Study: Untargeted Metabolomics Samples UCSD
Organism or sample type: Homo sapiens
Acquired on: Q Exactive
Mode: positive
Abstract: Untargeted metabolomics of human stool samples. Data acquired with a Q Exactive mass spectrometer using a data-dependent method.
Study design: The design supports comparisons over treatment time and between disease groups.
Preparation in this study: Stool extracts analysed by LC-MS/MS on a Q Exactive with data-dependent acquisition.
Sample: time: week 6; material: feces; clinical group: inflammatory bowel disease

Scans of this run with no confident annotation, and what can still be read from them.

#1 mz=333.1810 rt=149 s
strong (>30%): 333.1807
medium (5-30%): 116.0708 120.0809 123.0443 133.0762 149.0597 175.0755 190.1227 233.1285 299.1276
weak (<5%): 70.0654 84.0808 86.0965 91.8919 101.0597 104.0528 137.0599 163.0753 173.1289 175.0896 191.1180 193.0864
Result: Ion formula probably C18H25N2O4+.
Peak assignments: 333.1807 C18H25N2O4+ (precursor); 233.1285 C13H17N2O2+; 193.0864 C11H13O3+; 191.1180 C11H15N2O+; 190.1227 C12H16NO+; 175.0755 C11H11O2+; 173.1289 C8H17N2O2+; 163.0753 C10H11O2+; 149.0597 C9H9O2+; 137.0599 C8H9O2+; 133.0762 C8H9N2+; 123.0443 C7H7O2+; 120.0809 C8H10N+; 116.0708 C5H10NO2+; 101.0597 C5H9O2+; 86.0965 C5H12N+; 84.0808 C5H10N+; 70.0654 C4H8N+

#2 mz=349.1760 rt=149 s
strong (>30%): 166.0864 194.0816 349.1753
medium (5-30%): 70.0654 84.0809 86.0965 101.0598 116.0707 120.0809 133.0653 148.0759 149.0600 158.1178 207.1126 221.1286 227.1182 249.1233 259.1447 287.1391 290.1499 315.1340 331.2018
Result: C18H25N2O5+; most likely C18H24N2O5 as [M+H]+. No structure assigned.
Peak assignments: 349.1753 C18H25N2O5+ (precursor); 315.1340 C17H19N2O4+; 287.1391 C16H19N2O3+; 259.1447 C15H19N2O2+; 249.1233 C13H17N2O3+; 227.1182 C14H15N2O+; 221.1286 C12H17N2O2+; 207.1126 C11H15N2O2+; 194.0816 C10H12NO3+; 166.0864 C9H12NO2+; 158.1178 C8H16NO2+; 149.0600 C9H9O2+; 148.0759 C9H10NO+; 133.0653 C9H9O+; 120.0809 C8H10N+; 116.0707 C5H10NO2+; 101.0598 C5H9O2+; 86.0965 C5H12N+; 84.0809 C5H10N+; 70.0654 C4H8N+

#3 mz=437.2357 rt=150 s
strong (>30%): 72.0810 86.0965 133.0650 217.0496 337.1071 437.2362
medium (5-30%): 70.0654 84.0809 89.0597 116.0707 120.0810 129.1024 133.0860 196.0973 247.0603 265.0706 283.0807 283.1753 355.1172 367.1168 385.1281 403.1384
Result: C19H34N4NaO6+; most likely C19H34N4O6 as [M+Na]+. No structure assigned. Another ion of the same compound would help confirm this.
Peak assignments: 437.2362 C19H34N4NaO6+ (precursor); 283.1753 C11H24N4NaO3+; 196.0973 C10H14NO3+; 133.0860 C6H13O3+; 133.0650 C9H9O+; 129.1024 C6H13N2O+; 120.0810 C8H10N+; 116.0707 C5H10NO2+; 89.0597 C4H9O2+; 86.0965 C5H12N+; 84.0809 C5H10N+; 72.0810 C4H10N+; 70.0654 C4H8N+
